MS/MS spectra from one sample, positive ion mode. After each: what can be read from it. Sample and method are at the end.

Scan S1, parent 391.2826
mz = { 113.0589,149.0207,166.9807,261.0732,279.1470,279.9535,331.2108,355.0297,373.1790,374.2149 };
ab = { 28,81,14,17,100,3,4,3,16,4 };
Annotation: Best ion formula, uncertain: C24H39O4+. Much of the strong signal is not assigned to this ion. tR 9 s.

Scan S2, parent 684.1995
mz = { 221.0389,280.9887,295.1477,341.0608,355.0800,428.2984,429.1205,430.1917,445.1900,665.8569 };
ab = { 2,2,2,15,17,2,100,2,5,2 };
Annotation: Likely siloxane background ion. This scan alone may not settle the call. (p = 0.93). tR 13 s.

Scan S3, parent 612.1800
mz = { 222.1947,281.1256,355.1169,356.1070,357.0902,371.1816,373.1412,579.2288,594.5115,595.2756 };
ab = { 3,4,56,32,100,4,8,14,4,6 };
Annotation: Likely siloxane background ion. This scan alone may not settle the call. (p = 0.93). tR 15 s.

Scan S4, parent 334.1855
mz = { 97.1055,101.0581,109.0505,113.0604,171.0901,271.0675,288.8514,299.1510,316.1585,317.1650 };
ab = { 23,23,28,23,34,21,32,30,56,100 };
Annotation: By mass alone: 113.0604 C6H9O2+. Formula: undetermined. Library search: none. tR 16 s.

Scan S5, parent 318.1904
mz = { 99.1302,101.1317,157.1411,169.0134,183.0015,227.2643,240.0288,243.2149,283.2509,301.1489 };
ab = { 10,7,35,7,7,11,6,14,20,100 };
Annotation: Composition C15H28NO6+; not identified further. This scan alone may not settle the call. Much of the strong signal is not assigned to this ion. tR 20 s.

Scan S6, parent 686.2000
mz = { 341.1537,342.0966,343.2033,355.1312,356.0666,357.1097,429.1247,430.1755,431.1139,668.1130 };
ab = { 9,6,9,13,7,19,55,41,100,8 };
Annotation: Likely siloxane background ion. This scan alone may not settle the call. (p = 0.93). tR 22 s.

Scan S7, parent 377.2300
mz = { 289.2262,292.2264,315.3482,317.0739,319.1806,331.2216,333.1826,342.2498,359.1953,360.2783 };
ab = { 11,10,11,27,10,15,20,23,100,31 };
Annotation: Best ion formula, uncertain: C20H34NaO5+. This scan alone may not settle the call. Much of the strong signal is not assigned to this ion. tR 24 s.

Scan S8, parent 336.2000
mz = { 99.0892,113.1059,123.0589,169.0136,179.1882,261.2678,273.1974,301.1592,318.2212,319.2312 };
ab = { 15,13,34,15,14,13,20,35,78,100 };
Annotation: Best ion formula, uncertain: C15H30NO7+. Another ion of the same compound would help confirm this. Much of the strong signal is not assigned to this ion. tR 31 s.

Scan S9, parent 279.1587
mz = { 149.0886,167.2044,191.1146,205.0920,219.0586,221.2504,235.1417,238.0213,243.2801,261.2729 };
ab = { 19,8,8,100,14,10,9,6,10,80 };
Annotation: Best ion formula, uncertain: C16H23O4+. This scan alone may not settle the call. Much of the strong signal is not assigned to this ion. tR 33 s.

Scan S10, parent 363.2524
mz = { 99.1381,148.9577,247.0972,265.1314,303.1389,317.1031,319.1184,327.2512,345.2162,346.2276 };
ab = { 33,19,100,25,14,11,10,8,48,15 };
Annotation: Composition C22H35O4+; not identified further. This scan alone may not settle the call. Much of the strong signal is not assigned to this ion. tR 40 s.

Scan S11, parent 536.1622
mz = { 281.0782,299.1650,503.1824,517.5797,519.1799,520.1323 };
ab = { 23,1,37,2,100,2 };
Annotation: Likely siloxane background ion. This scan alone may not settle the call. (p = 0.93). tR 69 s.

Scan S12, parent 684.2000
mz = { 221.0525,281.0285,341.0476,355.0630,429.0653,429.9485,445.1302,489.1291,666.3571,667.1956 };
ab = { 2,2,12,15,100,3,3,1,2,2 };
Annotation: Likely siloxane background ion. This scan alone may not settle the call. (p = 0.93). tR 74 s.

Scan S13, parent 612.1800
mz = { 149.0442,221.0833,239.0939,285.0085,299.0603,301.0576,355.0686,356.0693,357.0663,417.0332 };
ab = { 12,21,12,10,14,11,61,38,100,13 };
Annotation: Likely siloxane background ion. This scan alone may not settle the call. (p = 0.93). tR 76 s.

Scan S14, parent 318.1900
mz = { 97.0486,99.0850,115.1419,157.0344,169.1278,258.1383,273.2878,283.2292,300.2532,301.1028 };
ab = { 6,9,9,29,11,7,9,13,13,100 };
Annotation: Composition C15H28NO6+; not identified further. This scan alone may not settle the call. Much of the strong signal is not assigned to this ion. tR 83 s.

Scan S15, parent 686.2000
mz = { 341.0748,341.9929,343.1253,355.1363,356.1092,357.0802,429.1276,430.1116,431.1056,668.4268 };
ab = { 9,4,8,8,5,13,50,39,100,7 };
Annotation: Likely siloxane background ion. This scan alone may not settle the call. (p = 0.93). tR 84 s.

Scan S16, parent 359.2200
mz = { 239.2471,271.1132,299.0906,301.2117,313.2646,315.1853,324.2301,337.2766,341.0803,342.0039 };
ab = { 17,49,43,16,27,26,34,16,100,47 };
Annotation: Composition C22H31O4+; not identified further. This scan alone may not settle the call. Much of the strong signal is not assigned to this ion. tR 89 s.

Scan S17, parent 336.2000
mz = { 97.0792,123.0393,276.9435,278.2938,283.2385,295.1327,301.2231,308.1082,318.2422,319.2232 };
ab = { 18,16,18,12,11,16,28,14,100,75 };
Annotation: Best ion formula, uncertain: C15H30NO7+. Another ion of the same compound would help confirm this. Much of the strong signal is not assigned to this ion. tR 91 s.

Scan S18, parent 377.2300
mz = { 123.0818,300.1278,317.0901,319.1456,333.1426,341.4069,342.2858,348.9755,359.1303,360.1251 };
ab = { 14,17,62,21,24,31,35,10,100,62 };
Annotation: Best ion formula, uncertain: C20H34NaO5+. This scan alone may not settle the call. Much of the strong signal is not assigned to this ion. tR 92 s.

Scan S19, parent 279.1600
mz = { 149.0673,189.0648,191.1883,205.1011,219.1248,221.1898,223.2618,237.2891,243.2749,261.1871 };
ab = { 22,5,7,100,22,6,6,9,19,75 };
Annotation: Composition C16H23O4+; not identified further. This scan alone may not settle the call. Much of the strong signal is not assigned to this ion. tR 96 s.

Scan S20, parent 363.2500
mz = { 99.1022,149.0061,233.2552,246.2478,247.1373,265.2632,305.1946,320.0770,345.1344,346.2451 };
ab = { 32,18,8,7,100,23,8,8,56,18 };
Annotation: Best ion formula, uncertain: C22H35O4+. This scan alone may not settle the call. Much of the strong signal is not assigned to this ion. tR 102 s.

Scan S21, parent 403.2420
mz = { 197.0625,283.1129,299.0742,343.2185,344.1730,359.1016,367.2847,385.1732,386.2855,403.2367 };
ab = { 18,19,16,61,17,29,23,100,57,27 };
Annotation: Losses from the precursor: C2H4O2 to 343.2185. Best ion formula, uncertain: C22H36NaO5+. This scan alone may not settle the call. Much of the strong signal is not assigned to this ion. tR 107 s.

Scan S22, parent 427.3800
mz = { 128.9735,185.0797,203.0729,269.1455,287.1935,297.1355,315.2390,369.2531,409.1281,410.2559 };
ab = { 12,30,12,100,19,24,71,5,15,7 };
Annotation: Best ion formula, uncertain: C26H51O4+. This scan alone may not settle the call. Much of the strong signal is not assigned to this ion. tR 124 s.

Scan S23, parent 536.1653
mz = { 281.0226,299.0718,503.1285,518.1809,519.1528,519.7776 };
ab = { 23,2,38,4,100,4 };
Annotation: Likely siloxane background ion. This scan alone may not settle the call. (p = 0.93). tR 131 s.

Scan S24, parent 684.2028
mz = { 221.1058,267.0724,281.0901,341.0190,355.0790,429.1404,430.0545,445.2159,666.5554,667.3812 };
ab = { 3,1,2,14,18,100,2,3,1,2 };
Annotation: Likely siloxane background ion. This scan alone may not settle the call. (p = 0.93). tR 135 s.

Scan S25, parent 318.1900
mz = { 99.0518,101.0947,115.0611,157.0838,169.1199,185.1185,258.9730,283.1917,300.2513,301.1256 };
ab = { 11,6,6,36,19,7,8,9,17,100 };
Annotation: Composition C15H28NO6+; not identified further. This scan alone may not settle the call. Much of the strong signal is not assigned to this ion. tR 144 s.

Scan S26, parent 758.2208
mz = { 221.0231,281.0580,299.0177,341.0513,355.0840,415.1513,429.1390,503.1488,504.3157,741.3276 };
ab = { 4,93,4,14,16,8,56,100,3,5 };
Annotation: Likely siloxane background ion. This scan alone may not settle the call. (p = 0.93). tR 146 s.

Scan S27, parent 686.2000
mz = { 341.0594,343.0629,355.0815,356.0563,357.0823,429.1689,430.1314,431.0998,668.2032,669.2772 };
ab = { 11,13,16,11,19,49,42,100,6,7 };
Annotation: Likely siloxane background ion. This scan alone may not settle the call. (p = 0.93). tR 147 s.

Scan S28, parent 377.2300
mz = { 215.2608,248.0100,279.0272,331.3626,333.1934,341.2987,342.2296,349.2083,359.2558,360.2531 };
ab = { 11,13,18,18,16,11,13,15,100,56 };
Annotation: Best ion formula, uncertain: C20H34NaO5+. This scan alone may not settle the call. Much of the strong signal is not assigned to this ion. tR 152 s.

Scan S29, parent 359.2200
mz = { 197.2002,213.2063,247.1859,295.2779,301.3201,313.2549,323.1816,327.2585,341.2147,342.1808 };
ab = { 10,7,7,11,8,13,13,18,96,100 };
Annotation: Best ion formula, uncertain: C22H31O4+. tR 155 s.

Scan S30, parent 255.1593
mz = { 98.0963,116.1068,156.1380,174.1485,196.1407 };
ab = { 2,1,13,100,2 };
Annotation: Composition C14H23O4+; not identified further. This scan alone may not settle the call. Much of the strong signal is not assigned to this ion. tR 159 s.

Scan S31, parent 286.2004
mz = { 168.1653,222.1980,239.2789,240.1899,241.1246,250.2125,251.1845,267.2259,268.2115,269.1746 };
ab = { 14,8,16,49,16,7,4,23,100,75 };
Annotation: Losses from the precursor: NH3 to 269.1746. Best ion formula, uncertain: C15H28NO4+. Much of the strong signal is not assigned to this ion. tR 165 s.

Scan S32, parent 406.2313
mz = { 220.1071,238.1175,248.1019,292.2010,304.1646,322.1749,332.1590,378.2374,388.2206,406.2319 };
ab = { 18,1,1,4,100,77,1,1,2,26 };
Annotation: Formula candidates: C21H32N3O5+ (score 0.33, explains 100%). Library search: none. tR 165 s.

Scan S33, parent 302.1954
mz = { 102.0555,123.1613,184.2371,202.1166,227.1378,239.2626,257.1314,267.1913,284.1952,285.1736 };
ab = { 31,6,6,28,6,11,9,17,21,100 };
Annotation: Composition C15H28NO5+; not identified further. This scan alone may not settle the call. Much of the strong signal is not assigned to this ion. tR 167 s.

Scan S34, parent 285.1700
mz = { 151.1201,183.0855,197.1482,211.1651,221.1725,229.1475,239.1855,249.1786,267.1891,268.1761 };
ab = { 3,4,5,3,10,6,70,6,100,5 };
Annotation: Composition C15H25O5+; not identified further. This scan alone may not settle the call. Much of the strong signal is not assigned to this ion. tR 168 s.

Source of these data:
Source: Homo sapiens
Instrument: LTQ Orbitrap Velos
Preparation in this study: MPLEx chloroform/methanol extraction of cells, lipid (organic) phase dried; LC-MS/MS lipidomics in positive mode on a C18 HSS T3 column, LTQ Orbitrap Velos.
This injection: method: lipidomics LC-MS/MS, HSST3 column, positive mode; material: primary lung fibroblasts; treatment: icMERS-CoV infection; time: 36 h
Study: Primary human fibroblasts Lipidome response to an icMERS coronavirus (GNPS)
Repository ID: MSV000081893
